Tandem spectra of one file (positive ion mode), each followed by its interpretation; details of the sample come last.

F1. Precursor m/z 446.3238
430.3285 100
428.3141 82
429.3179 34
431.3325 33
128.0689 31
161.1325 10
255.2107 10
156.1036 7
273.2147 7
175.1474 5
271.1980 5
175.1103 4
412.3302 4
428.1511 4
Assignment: Ion formula C27H44NO4+; adduct and structure open. It comes off at 5.5 min.

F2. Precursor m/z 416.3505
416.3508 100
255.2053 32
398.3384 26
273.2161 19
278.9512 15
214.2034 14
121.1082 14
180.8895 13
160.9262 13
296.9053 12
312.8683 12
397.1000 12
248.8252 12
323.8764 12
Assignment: Tentative composition C27H46NO2+. Some main peaks are unassigned, so the spectrum may be mixed. It comes off at 6.5 min.

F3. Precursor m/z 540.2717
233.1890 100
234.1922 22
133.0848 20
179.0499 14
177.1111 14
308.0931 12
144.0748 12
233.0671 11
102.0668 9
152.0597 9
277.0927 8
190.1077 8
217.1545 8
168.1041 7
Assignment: Tentative composition C26H42N3O7S+. A better scan would help confirm this. It comes off at 6.4 min.
Assigned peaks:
308.0931 C15H18NO4S+
233.1890 C16H25O+
217.1545 C10H21N2O3+
190.1077 C8H16NO4+
179.0499 C13H7O+
102.0668 C3H8N3O+

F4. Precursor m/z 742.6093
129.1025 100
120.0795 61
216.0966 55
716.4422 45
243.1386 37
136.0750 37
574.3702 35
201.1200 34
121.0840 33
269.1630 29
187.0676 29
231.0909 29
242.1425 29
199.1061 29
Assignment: Unassigned. It comes off at 6.8 min.

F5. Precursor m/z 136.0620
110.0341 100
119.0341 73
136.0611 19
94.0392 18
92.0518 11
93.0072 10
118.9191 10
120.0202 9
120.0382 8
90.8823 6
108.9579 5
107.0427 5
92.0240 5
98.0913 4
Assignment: Ion formula C5H6N5+; adduct and structure open. A better scan would help confirm this. Some main peaks are unassigned, so the spectrum may be mixed. It comes off at 0.4 min.

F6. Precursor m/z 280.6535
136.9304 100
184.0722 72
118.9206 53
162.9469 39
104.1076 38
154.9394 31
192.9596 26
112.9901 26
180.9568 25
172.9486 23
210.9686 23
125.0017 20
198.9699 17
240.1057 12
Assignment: Likely inorganic or metal-containing ion. It comes off at 8.9 min.

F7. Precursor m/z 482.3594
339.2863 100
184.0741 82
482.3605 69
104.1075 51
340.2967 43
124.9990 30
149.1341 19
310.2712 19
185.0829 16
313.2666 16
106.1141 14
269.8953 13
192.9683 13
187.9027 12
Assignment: Ion formula C24H53NO6P+; adduct and structure open. A better scan would help confirm this. It comes off at 8.8 min.

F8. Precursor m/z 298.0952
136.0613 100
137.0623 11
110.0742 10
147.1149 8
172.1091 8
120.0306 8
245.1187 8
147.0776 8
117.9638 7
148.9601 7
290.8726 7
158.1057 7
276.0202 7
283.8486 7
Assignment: Likely formula C11H15N5O3S ([M+H]+, ion C11H16N5O3S+). A better scan would help confirm this. It comes off at 0.9 min.
Assigned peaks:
136.0613 C5H6N5+
Candidates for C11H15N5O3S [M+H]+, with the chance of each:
CSC1C(O)C(CO)OC1n1cnc2c(N)ncnc21 0.04
5'-methylthioadenosine, CSCC1OC(n2cnc3c(N)ncnc32)C(O)C1O 0.03
CC1(n2cnc3c(N)ncnc32)OC(CO)C(O)C1S 0.03
other 0.90

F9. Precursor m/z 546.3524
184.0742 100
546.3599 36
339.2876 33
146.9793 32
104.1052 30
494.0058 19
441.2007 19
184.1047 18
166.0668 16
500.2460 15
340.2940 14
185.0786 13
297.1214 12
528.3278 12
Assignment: Tentative composition C28H53NO7P+. It comes off at 8.8 min.

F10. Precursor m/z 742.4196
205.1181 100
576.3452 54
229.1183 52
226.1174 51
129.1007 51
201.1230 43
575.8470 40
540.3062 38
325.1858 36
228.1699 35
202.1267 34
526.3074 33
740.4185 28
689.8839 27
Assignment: No confident match or formula. It comes off at 4.2 min.

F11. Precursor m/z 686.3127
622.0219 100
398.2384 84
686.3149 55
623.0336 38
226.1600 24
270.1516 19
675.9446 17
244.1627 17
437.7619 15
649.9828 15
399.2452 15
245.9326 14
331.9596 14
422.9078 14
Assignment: Tentative composition C29H48N7O10S+. A better scan would help confirm this. It comes off at 2.3 min.

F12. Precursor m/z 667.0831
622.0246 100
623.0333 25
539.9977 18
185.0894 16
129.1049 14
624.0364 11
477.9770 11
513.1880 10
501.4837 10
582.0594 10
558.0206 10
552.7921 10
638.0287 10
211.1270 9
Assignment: Mass differences fit C2H7N to 622.0246. It comes off at 3.4 min.

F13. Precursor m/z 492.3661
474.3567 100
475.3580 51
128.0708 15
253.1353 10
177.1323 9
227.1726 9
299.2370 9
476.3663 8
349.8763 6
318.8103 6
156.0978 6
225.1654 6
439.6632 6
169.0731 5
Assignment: Tentative composition C29H50NO5+. It comes off at 4.9 min.
Assigned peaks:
474.3567 C29H48NO4+ (H2O lost)
299.2370 C21H31O+
128.0708 C6H10NO2+

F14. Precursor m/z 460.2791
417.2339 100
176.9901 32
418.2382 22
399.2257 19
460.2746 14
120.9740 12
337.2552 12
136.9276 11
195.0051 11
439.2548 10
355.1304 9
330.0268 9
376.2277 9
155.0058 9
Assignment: A weak lead: LPE O-16:1, C21H44NO6P, [M+Na]+. It comes off at 8.8 min.
Assigned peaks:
460.2746 C21H44NNaO6P+ (precursor)
417.2339 C19H39NaO6P+ (C2H5N lost)
399.2257 C19H37NaO5P+ (C2H7NO lost)

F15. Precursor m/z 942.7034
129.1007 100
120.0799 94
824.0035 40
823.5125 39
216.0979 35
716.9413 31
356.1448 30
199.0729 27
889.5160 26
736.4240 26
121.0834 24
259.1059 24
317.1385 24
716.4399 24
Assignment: No annotation. It comes off at 6.9 min.

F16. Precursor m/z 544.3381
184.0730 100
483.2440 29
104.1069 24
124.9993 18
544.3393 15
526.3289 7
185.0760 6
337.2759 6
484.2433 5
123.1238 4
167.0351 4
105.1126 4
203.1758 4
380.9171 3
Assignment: A weak lead: LPC 20:4, C28H50NO7P, [M+H]+. It comes off at 8.5 min.
Assigned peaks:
526.3289 C28H49NO6P+ (H2O lost)
184.0730 C5H15NO4P+
124.9993 C2H6O4P+
104.1069 C5H14NO+

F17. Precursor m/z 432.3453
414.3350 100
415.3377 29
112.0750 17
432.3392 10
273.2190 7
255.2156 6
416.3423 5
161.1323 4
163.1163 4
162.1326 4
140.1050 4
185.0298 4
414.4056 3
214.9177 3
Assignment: Tentative composition C27H46NO3+. This ion alone may not settle the call. It comes off at 5.9 min.
Assigned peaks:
414.3350 C27H44NO2+ (H2O lost)
273.2190 C19H29O+
161.1323 C12H17+
112.0750 C6H10NO+

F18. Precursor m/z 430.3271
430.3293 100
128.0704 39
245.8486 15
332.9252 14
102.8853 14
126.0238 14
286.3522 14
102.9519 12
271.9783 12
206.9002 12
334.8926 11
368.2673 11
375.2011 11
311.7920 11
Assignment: Tentative composition C27H44NO3+. A better scan would help confirm this. Some main peaks are unassigned, so the spectrum may be mixed. It comes off at 5.4 min.

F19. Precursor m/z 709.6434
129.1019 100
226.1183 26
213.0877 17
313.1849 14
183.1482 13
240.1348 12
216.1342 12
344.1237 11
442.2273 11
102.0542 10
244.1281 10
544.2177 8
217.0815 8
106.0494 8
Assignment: By mass alone: 106.0494 C3H8NO3+, 102.0542 C4H8NO2+. Tentative formulas, best first: C43H85N2O5+ (71% of fragment height). It comes off at 3.8 min.

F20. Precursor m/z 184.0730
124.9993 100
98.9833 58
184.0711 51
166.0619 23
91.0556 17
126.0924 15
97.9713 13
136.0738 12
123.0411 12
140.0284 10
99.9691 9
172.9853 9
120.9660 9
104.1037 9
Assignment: Tentative composition C5H15NO4P+. May be an in-source fragment. It comes off at 0.3 min.
Assigned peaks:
184.0711 C5H15NO4P+ (precursor)
166.0619 C5H13NO3P+ (H2O lost)
124.9993 C2H6O4P+ (C3H9N lost)
98.9833 H4O4P+ (C5H11N lost)

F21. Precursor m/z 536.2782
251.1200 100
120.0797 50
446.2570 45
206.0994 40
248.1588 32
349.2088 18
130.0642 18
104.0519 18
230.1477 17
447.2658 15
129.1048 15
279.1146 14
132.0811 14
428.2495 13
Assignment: By mass alone: 132.0811 C9H10N+. It comes off at 4.7 min.

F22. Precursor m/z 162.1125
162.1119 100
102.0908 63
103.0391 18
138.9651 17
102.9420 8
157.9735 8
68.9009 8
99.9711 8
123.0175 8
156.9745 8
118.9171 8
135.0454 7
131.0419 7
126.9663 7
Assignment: Ion formula C7H16NO3+; adduct and structure open. It comes off at 0.3 min.

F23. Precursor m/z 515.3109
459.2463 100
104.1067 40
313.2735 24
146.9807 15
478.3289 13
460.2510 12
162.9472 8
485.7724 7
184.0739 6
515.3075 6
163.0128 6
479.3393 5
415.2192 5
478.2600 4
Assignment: Mass differences fit C4H8 to 459.2463. By mass alone: 104.1067 C5H14NO+. Possible markers: 104.1067 (choline). It comes off at 8.6 min.

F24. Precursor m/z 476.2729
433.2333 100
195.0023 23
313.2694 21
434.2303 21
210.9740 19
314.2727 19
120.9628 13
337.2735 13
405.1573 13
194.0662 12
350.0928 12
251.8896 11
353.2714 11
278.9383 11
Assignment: Likely the lipid LPE 16:0 (C21H44NO7P, [M+Na]+). It comes off at 8.6 min.

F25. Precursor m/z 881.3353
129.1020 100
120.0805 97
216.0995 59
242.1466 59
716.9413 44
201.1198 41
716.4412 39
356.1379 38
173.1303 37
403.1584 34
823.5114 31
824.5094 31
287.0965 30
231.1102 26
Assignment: By mass alone: 120.0805 C8H10N+. Possible markers: 120.0805 (phenylalanine immonium). It comes off at 7.0 min.

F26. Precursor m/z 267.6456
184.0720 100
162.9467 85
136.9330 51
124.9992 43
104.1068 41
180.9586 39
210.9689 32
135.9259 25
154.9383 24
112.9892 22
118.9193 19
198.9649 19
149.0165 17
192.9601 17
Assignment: Likely inorganic or metal-containing ion. A better scan would help confirm this. It comes off at 8.7 min.

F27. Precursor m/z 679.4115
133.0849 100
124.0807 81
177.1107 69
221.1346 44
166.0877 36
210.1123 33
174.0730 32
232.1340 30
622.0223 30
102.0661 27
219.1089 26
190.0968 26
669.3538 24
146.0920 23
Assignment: Unassigned. It comes off at 6.3 min.

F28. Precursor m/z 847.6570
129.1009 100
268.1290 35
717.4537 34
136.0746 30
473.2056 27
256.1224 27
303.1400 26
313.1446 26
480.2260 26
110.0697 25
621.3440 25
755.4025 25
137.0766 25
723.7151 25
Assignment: Unassigned. It comes off at 6.8 min.

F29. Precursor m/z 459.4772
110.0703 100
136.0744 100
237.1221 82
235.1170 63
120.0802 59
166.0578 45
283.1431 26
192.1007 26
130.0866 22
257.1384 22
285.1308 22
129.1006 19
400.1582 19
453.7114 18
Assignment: By mass alone: 120.0802 C8H10N+. Possible markers: 120.0802 (phenylalanine immonium). It comes off at 4.2 min.

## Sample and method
Organism: Homo sapiens
Instrument: maXis
Preparation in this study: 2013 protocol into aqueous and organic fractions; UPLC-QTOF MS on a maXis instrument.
Method: aqueous extract, maXis
Material: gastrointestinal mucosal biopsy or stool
Data set: Human dataset
MassIVE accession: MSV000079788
